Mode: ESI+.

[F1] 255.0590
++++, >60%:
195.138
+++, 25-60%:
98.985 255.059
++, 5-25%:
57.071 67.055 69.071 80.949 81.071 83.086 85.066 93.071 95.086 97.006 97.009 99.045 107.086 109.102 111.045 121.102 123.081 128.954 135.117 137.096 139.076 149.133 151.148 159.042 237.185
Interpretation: Small ions: 99.045 C5H7O2+. The spectrum may be mixed. RT = 21.5 min Energy setting: 27.5.

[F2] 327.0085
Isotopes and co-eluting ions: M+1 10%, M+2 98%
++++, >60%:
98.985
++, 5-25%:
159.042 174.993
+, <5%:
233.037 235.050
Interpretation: Best ion formula, uncertain: C9H19Cl3O4P+. RT = 21.5 min Energy setting: 27.5.

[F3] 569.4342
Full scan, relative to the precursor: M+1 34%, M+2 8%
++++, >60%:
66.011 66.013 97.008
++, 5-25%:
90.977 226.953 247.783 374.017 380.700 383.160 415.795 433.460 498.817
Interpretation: Composition C35H62KO3+; not identified further. Another ion of the same compound would help confirm this. Much of the strong signal is not assigned to this ion. RT = 21.5 min Energy setting: 27.5.

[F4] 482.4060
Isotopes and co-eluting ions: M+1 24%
++++, >60%:
89.060 133.086
+++, 25-60%:
177.112 283.176 [C12H27O7+]
++, 5-25%:
90.977 97.008 149.118 [C7H17O3+] 195.123 [C8H19O5+] 239.149 [C10H23O6+]
+, <5%:
82.946 87.045 87.081 97.006 218.920 410.089
Interpretation: Ion C25H56NO7+, likely [M+NH4]+ of C25H52O7; structure open. RT = 21.5 min Energy setting: 27.5.
Ranked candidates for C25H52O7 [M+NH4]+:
0.27 CCCCCCCCCCCCCOCCOCCOCCOCCOCCOCCO
0.08 CCCCCCCCCCCC(C)OCCOCCOCCOCCOCCOCCO (in silico)
0.65 not listed

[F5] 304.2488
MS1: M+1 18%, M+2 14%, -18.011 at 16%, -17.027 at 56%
++++, >60%:
111.117 [C8H15+]
++, 5-25%:
69.071 [C5H9+] 97.007 199.170 [C12H23O2+]
+, <5%:
71.050 82.946
Interpretation: Likely 2,2,4-Trimethyl-1,3-pentadienol diisobutyrate, CC(C)C(=O)OCC(C)(C)C(OC(=O)C(C)C)C(C)C (C16H30O4, [M+NH4]+). RT = 21.5 min Energy setting: 27.5.
Ranked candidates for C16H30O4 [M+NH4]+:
0.88 2,2,4-Trimethyl-1,3-pentadienol diisobutyrate, CC(C)C(=O)OCC(C)(C)C(OC(=O)C(C)C)C(C)C
0.04 (3-butanoyloxy-2,2,4-trimethylpentyl) butanoate, CCCC(=O)OCC(C)(C)C(OC(=O)CCC)C(C)C
0.08 not listed

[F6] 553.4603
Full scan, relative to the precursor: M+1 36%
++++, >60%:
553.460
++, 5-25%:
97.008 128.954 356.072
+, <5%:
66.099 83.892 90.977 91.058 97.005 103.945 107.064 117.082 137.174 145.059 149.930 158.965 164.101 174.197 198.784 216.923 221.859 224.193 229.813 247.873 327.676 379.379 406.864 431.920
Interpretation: Composition C35H62NaO3+; not identified further. Another ion of the same compound would help confirm this. RT = 21.5 min Energy setting: 27.5.

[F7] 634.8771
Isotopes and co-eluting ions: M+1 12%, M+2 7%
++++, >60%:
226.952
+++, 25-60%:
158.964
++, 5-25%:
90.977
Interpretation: Reads as inorganic or metal-containing ion. RT = 21.5 min Energy setting: 27.5.

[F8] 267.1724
++++, >60%:
98.985 [H4O4P+]
++, 5-25%:
109.102 [C8H13+] 155.047 [C4H12O4P+] 159.042 163.148 [C12H19+] 189.164 231.175 249.186
+, <5%:
57.071 66.080 66.082 69.071 80.949 95.086 [C7H11+] 116.995 133.102 [C10H13+] 147.117 [C11H15+] 203.180 209.079 221.190
Interpretation: Tentatively Tributyl phosphate, CCCCOP(=O)(OCCCC)OCCCC (C12H27O4P, [M+H]+). Class: Organic phosphoric acids and derivatives. A better scan would help confirm this. The spectrum may be mixed. RT = 21.5 min Energy setting: 27.5.
Ranked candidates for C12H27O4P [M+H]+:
0.55 Tributyl phosphate, CCCCOP(=O)(OCCCC)OCCCC
0.05 Triisobutyl phosphate, CC(C)COP(=O)(OCC(C)C)OCC(C)C
0.40 not listed

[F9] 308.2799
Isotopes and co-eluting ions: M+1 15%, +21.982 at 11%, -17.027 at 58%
++++, >60%:
89.060 151.097 [C6H15O4+]
+++, 25-60%:
71.086 [C5H11+] 85.102 [C6H13+] 133.086
++, 5-25%:
57.071 [C4H9+] 59.050 [C3H7O+] 97.007 101.060 [C5H9O2+] 107.071 [C4H11O3+] 149.118 [C7H17O3+] 164.921 248.202
+, <5%:
57.904 83.086 [C6H11+] 87.081 90.977 115.076
Interpretation: Tentatively 2-[2-(2-decoxyethoxy)ethoxy]ethanol, CCCCCCCCCCOCCOCCOCCO or a related isomer (C16H34O4, [M+NH4]+). RT = 21.5 min Energy setting: 27.5.
Ranked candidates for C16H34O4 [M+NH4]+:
0.39 2-[2-(2-decoxyethoxy)ethoxy]ethanol, CCCCCCCCCCOCCOCCOCCO
0.18 2-[2-(2-decan-2-yloxyethoxy)ethoxy]ethanol, CCCCCCCCC(C)OCCOCCOCCO
0.43 not listed

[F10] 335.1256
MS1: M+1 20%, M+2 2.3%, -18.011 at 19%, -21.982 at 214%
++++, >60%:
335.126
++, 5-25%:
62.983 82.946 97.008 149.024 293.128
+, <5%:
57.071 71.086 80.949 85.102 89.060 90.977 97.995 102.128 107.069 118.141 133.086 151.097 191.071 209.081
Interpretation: Composition C19H20NaO4+; not identified further. Another ion of the same compound would help confirm this. RT = 21.6 min Energy setting: 27.5.

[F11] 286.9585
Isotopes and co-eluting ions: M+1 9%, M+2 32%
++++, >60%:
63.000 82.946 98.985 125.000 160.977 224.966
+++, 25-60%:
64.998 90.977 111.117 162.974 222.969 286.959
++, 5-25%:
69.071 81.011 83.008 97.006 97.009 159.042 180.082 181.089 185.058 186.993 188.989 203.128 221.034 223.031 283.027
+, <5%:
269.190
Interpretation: Composition C6H13Cl3O4P+; not identified further. The selected precursor is its M+2 isotope peak. RT = 21.6 min Energy setting: 27.5.

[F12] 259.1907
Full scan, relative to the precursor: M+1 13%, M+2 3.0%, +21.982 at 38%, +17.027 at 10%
++++, >60%:
129.055 [C6H9O3+]
+++, 25-60%:
101.060 [C5H9O2+] 111.045 [C6H7O2+] 129.019 147.066 [C6H11O4+]
++, 5-25%:
57.071 [C4H9+] 97.008 171.102 [C9H15O3+ (C5H12O lost)] 185.118 [C10H17O3+ (C4H10O lost)] 189.113 [C9H17O4+ (C5H10 lost)] 245.175 [C13H25O4+ (CH2 lost)]
+, <5%:
83.050 85.065 167.073 185.081 217.159
Interpretation: Ion C14H27O4+, likely [M+H]+ of C14H26O4; structure open. Class: Fatty Acyls. RT = 21.6 min Energy setting: 27.5.
Ranked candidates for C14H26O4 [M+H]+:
0.30 Diisobutyl adipate, CC(C)COC(=O)CCCCC(=O)OCC(C)C
0.21 dibutyladipate, CCCCOC(=O)CCCCC(=O)OCCCC
0.49 not listed

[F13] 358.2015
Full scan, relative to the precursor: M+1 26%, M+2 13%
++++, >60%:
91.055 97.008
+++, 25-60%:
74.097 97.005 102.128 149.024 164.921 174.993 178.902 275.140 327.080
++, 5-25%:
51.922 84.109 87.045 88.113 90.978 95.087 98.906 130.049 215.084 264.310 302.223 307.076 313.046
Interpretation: Best ion formula, uncertain: C21H28NO4+. A better scan would help confirm this. Much of the strong signal is not assigned to this ion. RT = 21.6 min Energy setting: 27.5.

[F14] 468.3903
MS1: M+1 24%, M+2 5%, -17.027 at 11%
++++, >60%:
89.060 133.086
+++, 25-60%:
80.949 97.008 128.954 177.112 283.175 [C12H27O7+]
++, 5-25%:
82.946 90.977 149.118 [C7H17O3+] 158.965 195.123 [C8H19O5+] 206.895 216.924 239.149 [C10H23O6+] 264.929
+, <5%:
62.983 79.918 97.035 142.133 153.962 176.039 176.987 188.928 331.670 393.816 417.868 456.695
Interpretation: Ion C24H54NO7+, likely [M+NH4]+ of C24H50O7; structure open. Class: Organooxygen compounds. RT = 21.6 min Energy setting: 27.5.
Ranked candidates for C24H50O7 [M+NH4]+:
0.29 Hexaethylene glycol monododecyl ether, CCCCCCCCCCCCOCCOCCOCCOCCOCCOCCO
0.71 not listed

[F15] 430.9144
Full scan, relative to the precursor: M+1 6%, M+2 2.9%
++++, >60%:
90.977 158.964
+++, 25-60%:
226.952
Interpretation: Reads as salt cluster ion (C6H6O12Na7+). RT = 21.6 min Energy setting: 27.5.

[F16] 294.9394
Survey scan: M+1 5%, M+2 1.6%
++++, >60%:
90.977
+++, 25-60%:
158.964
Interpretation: Reads as inorganic or metal-containing ion. RT = 21.6 min Energy setting: 27.5.

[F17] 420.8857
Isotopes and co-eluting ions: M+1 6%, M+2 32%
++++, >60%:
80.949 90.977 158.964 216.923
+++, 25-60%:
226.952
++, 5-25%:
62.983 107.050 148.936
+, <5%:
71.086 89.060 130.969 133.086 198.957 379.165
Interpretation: Reads as inorganic or metal-containing ion. RT = 21.6 min Energy setting: 27.5.

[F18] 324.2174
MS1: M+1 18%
++++, >60%:
65.940
+++, 25-60%:
57.071 [C4H9+] 89.060 97.008 101.097 [C6H13O+] 149.024 [C8H5O3+]
++, 5-25%:
55.055 [C4H7+] 59.050 [C3H7O+] 69.071 [C5H9+] 77.044 87.045 [C4H7O2+] 97.066 [C6H9O+] 101.060 [C5H9O2+] 112.876 115.076 [C6H11O2+] 126.921 145.123 [C8H17O2+] 191.071 251.186 264.197 [C16H26NO2+ (C2H4O2 lost)] 312.361
Interpretation: Composition C18H30NO4+; not identified further. A better scan would help confirm this. RT = 21.6 min Energy setting: 27.5.

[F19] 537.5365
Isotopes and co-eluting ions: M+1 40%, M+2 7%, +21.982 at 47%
++++, >60%:
282.280 [C18H36NO+]
+++, 25-60%:
281.296 [C18H37N2+] 299.306 [C18H39N2O+]
++, 5-25%:
300.063
+, <5%:
97.006 299.062
Interpretation: Likely N-[2-(hexadecanoylamino)ethyl]hexadecanamide, CCCCCCCCCCCCCCCC(=O)NCCNC(=O)CCCCCCCCCCCCCCC or a close isomer (C34H68N2O2, [M+H]+). Class: Fatty Acyls. RT = 21.6 min Energy setting: 27.5.
Ranked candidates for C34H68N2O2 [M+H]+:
0.72 N-[2-(hexadecanoylamino)ethyl]hexadecanamide, CCCCCCCCCCCCCCCC(=O)NCCNC(=O)CCCCCCCCCCCCCCC
0.04 2-hexyl-N-[2-(2-hexyldecanoylamino)ethyl]decanamide, CCCCCCCCC(CCCCCC)C(=O)NCCNC(=O)C(CCCCCC)CCCCCCCC
0.24 not listed

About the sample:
Source: Homo sapiens
Acquired on: Thermo Q Exactive Orbitrap
Treatment: adipogenic differentiation cocktail
Strain: TERT-hWA
Time: day 6
Extract: ACN phase
Material: Adipocyte spheroids
Method: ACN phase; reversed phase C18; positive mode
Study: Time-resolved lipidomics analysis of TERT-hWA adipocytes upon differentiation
